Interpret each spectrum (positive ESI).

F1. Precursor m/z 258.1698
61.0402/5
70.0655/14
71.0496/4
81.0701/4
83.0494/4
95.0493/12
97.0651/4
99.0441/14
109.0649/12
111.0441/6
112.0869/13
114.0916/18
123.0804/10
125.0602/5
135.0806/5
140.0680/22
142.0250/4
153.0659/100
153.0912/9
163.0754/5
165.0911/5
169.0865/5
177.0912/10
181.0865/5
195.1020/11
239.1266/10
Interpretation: Ion formula C13H24NO4+; adduct and structure open. This scan alone may not settle the call. Retention 1.2 min.

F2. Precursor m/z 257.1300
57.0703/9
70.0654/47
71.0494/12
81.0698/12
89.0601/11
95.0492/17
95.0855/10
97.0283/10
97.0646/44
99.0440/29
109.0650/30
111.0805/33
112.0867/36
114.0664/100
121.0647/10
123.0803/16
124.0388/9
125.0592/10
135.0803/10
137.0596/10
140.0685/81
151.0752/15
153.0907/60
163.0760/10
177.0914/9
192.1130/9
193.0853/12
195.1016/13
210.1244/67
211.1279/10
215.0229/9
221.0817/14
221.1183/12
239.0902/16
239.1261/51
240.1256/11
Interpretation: Fragments with one fitting formula: 95.0855 C7H11+, 89.0601 C4H9O2+, 81.0698 C6H9+, 70.0654 C4H8N+, 57.0703 C4H9+. Commonly read as 70.0654 (proline immonium), though other structures fit. Retention 1.2 min.

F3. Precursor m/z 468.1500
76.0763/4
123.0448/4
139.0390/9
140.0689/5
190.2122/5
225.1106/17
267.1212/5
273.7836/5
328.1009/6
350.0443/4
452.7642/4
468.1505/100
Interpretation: Ion formula probably C21H26NO11+. This scan alone may not settle the call. Retention 1.2 min.

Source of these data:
Organism or sample type: Homo sapiens
Acquired on: Q Exactive
Method: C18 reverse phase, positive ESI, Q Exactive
Material: oral cavity swab
Time: day 2
Extract: ethanol-water (9:1)
Repository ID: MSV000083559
